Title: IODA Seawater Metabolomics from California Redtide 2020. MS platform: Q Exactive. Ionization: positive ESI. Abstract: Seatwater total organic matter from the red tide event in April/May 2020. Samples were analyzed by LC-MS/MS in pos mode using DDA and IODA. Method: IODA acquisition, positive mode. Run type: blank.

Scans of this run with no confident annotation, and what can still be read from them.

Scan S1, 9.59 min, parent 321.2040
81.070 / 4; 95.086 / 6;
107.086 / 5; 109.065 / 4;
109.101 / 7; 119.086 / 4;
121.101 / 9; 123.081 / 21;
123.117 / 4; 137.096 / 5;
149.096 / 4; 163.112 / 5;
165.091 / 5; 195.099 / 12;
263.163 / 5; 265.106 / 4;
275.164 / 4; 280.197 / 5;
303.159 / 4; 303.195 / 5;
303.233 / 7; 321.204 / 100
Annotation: Mass differences fit H2O to 303.195, C2H6O to 275.164. By mass alone: 123.117 C9H15+, 119.086 C9H11+, 109.101 C8H13+, 109.065 C7H9O+, 107.086 C8H11+, 95.086 C7H11+, 81.070 C6H9+. No formula scored well. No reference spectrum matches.

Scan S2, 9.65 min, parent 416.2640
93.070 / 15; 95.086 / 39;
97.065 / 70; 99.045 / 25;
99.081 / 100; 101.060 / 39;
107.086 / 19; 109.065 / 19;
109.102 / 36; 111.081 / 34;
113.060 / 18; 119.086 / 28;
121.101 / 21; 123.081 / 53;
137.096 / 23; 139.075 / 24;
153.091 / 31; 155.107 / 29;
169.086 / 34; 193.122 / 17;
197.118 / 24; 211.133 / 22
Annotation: Likely formula C21H34O7 ([M+NH4]+, ion C21H38NO7+). (p = 0.80).
Annotated peaks: 211.133 = C12H19O3+ | 197.118 = C11H17O3+ | 193.122 = C12H17O2+ | 169.086 = C9H13O3+ | 155.107 = C9H15O2+ | 153.091 = C9H13O2+ | 119.086 = C9H11+ | 113.060 = C6H9O2+ | 111.081 = C7H11O+ | 109.102 = C8H13+ | 109.065 = C7H9O+ | 107.086 = C8H11+ | 101.060 = C5H9O2+ | 99.081 = C6H11O+ | 99.045 = C5H7O2+ | 97.065 = C6H9O+ | 95.086 = C7H11+ | 93.070 = C7H9+

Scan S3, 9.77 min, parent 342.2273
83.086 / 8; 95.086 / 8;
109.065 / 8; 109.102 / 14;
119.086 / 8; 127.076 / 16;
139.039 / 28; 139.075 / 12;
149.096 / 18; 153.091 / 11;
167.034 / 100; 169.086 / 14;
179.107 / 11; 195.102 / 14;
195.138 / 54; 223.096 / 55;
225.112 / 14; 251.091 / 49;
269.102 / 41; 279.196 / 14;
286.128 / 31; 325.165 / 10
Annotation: Best ion formula, uncertain: C18H32NO5+. (p = 0.86).
Annotated peaks: 279.196 = C17H27O3+ (loss of CH5NO2) | 225.112 = C12H17O4+ | 195.138 = C12H19O2+ | 195.102 = C11H15O3+ | 179.107 = C11H15O2+ | 169.086 = C9H13O3+ | 167.034 = C8H7O4+ | 153.091 = C9H13O2+ | 149.096 = C10H13O+ | 139.039 = C7H7O3+ | 127.076 = C7H11O2+ | 119.086 = C9H11+ | 109.102 = C8H13+ | 109.065 = C7H9O+ | 95.086 = C7H11+ | 83.086 = C6H11+

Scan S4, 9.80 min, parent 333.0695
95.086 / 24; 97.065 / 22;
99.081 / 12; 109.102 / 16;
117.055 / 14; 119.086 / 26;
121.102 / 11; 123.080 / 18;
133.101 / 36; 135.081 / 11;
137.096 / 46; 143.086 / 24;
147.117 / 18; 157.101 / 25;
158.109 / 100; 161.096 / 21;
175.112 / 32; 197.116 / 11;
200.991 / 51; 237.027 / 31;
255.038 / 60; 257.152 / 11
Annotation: By mass alone: 119.086 C9H11+, 117.055 C5H9O3+, 109.102 C8H13+, 99.081 C6H11O+, 97.065 C6H9O+, 95.086 C7H11+. No formula scored well. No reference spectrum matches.

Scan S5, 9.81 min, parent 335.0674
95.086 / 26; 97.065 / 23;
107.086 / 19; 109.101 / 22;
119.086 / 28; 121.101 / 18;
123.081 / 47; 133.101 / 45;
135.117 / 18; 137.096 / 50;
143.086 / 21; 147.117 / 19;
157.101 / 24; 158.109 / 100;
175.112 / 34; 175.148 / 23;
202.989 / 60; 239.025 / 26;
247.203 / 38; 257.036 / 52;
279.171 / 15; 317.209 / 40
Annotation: By mass alone: 157.101 C12H13+, 143.086 C11H11+, 133.101 C10H13+, 119.086 C9H11+, 109.101 C8H13+, 107.086 C8H11+, 97.065 C6H9O+, 95.086 C7H11+. No formula scored well. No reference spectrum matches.

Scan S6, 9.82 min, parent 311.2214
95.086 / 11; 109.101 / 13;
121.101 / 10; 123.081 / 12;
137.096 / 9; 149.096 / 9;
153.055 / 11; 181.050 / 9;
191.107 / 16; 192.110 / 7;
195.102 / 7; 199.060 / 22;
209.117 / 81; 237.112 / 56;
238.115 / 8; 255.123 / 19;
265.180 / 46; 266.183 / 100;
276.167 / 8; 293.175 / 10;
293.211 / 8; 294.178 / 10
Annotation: Best ion formula, uncertain: C18H31O4+. Much of the strong signal is not assigned to this ion.

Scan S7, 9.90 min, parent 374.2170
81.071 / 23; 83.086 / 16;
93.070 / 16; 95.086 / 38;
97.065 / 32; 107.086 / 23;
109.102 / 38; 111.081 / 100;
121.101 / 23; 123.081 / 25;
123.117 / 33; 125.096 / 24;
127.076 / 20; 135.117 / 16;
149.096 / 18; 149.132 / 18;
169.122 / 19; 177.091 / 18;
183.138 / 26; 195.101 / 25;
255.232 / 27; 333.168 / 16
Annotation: Likely formula C18H28O7 ([M+NH4]+, ion C18H32NO7+). This scan alone may not settle the call. (p = 0.75).
Annotated peaks: 255.232 = C16H31O2+ | 195.101 = C11H15O3+ | 183.138 = C11H19O2+ | 177.091 = C11H13O2+ | 169.122 = C10H17O2+ | 149.132 = C11H17+ | 149.096 = C10H13O+ | 135.117 = C10H15+ | 127.076 = C7H11O2+ | 125.096 = C8H13O+ | 123.117 = C9H15+ | 111.081 = C7H11O+ | 109.102 = C8H13+ | 107.086 = C8H11+ | 97.065 = C6H9O+ | 95.086 = C7H11+ | 93.070 = C7H9+ | 83.086 = C6H11+ | 81.071 = C6H9+

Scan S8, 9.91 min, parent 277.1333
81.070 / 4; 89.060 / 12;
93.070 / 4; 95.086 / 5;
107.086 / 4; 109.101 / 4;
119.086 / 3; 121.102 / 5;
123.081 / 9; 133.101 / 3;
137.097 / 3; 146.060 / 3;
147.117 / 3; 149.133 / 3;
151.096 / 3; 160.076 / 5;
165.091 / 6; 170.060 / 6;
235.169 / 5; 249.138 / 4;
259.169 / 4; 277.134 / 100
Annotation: By mass alone: 147.117 C11H15+, 133.101 C10H13+, 119.086 C9H11+, 109.101 C8H13+, 107.086 C8H11+, 95.086 C7H11+, 93.070 C7H9+, 89.060 C4H9O2+, 81.070 C6H9+. Possible markers: 89.060 (polyethylene glycol unit). No formula scored well. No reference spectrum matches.
